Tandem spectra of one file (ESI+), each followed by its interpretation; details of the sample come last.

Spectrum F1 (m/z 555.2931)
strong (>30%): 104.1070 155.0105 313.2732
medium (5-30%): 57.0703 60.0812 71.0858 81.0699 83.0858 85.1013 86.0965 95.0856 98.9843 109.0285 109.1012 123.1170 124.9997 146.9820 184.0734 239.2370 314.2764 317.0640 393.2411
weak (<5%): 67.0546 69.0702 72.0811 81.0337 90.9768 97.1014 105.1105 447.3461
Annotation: Small ions: 123.1170 C9H15+, 109.1012 C8H13+, 109.0285 C6H5O2+, 104.1070 C5H14NO+, 95.0856 C7H11+, 86.0965 C5H12N+, 85.1013 C6H13+, 83.0858 C6H11+, 81.0699 C6H9+, 71.0858 C5H11+, 60.0812 C3H10N+, 57.0703 C4H9+. Often a marker: 104.1070 (choline); isomers are possible. Formula: undetermined. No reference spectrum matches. Retention time: 367 s.

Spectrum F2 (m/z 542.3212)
strong (>30%): 104.1071 [C5H14NO+] 483.2486 [C23H41NaO7P+ (C3H9N lost)]
medium (5-30%): 86.0966 [C5H12N+] 146.9819 [C2H5NaO4P+] 542.3211 [C26H50NNaO7P+ (precursor)]
weak (<5%): 81.0699 105.1103 337.2743 [C21H37O3+] 484.2522
Annotation: Likely formula C26H50NO7P ([M+Na]+, ion C26H50NNaO7P+). Retention time: 370 s.

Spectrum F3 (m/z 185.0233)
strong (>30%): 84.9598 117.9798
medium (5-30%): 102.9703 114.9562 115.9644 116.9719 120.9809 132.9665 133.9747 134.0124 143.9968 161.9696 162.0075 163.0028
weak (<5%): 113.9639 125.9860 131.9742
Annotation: Reads as inorganic or metal-containing ion. Retention time: 372 s.

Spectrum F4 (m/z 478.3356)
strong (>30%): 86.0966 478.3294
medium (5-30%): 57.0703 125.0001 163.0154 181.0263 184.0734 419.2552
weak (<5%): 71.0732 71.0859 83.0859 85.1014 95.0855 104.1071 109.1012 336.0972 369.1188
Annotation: Small ions: 86.0966 C5H12N+, 57.0703 C4H9+. Formula: undetermined. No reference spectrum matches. Retention time: 377 s.

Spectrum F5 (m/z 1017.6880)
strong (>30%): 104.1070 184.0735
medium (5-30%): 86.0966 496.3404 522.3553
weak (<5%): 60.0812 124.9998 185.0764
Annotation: Small ions: 104.1070 C5H14NO+, 86.0966 C5H12N+. Often a marker: 104.1070 (choline); isomers are possible. Formula: undetermined. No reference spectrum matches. Retention time: 379 s.

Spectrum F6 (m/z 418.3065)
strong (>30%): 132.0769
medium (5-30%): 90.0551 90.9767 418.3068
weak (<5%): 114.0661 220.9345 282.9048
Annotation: Ranked ion formulas (unconfirmed): C24H40N3O3+ 0.84. If right, neutral C24H39N3O3, [M+H]+. Assuming C24H40N3O3+: fragment formulas: 132.0769 C4H10N3O2+, 90.0551 C3H8NO2+. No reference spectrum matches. Retention time: 379 s.

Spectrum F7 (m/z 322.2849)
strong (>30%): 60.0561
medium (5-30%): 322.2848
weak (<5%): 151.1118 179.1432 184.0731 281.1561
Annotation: Ranked ion formulas (unconfirmed): C19H36N3O+ 0.76. If right, neutral C19H35N3O, [M+H]+. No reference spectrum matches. Retention time: 386 s.

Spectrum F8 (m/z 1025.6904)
strong (>30%): 104.1070 [C5H14NO+]
medium (5-30%): 86.0965 [C5H12N+] 146.9819 445.2691 485.2637 504.3427 544.3379
weak (<5%): 105.1104 339.2890 446.2742 486.2672 545.3394
Annotation: Best ion formula, uncertain: C52H103N2O13P2+. This ion alone may not settle the call. Retention time: 386 s.

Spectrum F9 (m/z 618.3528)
strong (>30%): 104.1071 [C5H14NO+]
medium (5-30%): 86.0969 [C5H12N+] 146.9822 [C2H5NaO4P+] 231.1932 419.0682 531.5164 559.2787 [C29H45NaO7P+ (C3H9N lost)]
weak (<5%): 117.1357
Annotation: Probably LPC 24:6, C32H54NO7P, as [M+Na]+. Retention time: 389 s.

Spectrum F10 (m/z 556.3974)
strong (>30%): 104.1071 [C5H14NO+]
medium (5-30%): 86.0965 [C5H12N+] 184.0737 [C5H15NO4P+] 556.3939 [C27H59NO8P+ (precursor)]
weak (<5%): 90.9768 125.0000 226.9523
Annotation: Best ion formula, uncertain: C27H59NO8P+. Class: Glycerophospholipids. This ion alone may not settle the call. Retention time: 390 s.

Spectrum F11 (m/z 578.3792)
strong (>30%): 104.1071 [C5H14NO+] 519.3060 [C24H49NaO8P+ (C3H9N lost)]
medium (5-30%): 86.0965 [C5H12N+] 90.9770 415.8818
weak (<5%): 57.9345 69.9065 78.0062 94.9139 255.1627
Annotation: Likely formula C27H58NO8P ([M+Na]+, ion C27H58NNaO8P+). Class: Glycerophospholipids. Retention time: 391 s.

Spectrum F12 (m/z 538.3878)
strong (>30%): 104.1071 [C5H14NO+]
medium (5-30%): 86.0965 [C5H12N+] 140.0682 184.0734 [C5H15NO4P+] 538.3879 [C27H57NO7P+ (precursor)]
weak (<5%): 60.0812 107.1430 125.0005 [C2H6O4P+] 213.9674 251.7714 254.7987
Annotation: Tentatively the lipid LPC 19:0 (C27H56NO7P, [M+H]+). Retention time: 393 s.

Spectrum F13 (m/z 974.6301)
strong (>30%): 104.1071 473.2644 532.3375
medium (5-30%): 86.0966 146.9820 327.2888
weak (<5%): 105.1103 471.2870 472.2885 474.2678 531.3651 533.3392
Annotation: Small ions: 104.1071 C5H14NO+, 86.0966 C5H12N+. Often a marker: 104.1071 (choline); isomers are possible. Formula: undetermined. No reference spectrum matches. Retention time: 395 s.

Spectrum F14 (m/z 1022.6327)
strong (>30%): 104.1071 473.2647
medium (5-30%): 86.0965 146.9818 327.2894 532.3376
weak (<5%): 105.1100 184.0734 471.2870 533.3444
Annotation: Small ions: 104.1071 C5H14NO+, 86.0965 C5H12N+. Often a marker: 104.1071 (choline); isomers are possible. Formula: undetermined. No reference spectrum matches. Retention time: 396 s.

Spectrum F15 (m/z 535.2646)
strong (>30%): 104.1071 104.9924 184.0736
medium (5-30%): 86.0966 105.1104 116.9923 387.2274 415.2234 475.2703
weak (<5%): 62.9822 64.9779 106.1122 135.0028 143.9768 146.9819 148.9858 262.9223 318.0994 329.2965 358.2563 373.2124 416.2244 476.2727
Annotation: Small ions: 104.1071 C5H14NO+, 86.0966 C5H12N+. Often a marker: 104.1071 (choline); isomers are possible. Formula: undetermined. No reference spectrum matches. Retention time: 396 s.

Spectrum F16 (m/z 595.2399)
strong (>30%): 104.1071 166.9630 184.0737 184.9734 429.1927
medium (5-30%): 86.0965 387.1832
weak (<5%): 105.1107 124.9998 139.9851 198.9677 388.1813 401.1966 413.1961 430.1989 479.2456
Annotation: Small ions: 104.1071 C5H14NO+, 86.0965 C5H12N+. Often a marker: 104.1071 (choline); isomers are possible. Formula: undetermined. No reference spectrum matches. Retention time: 396 s.
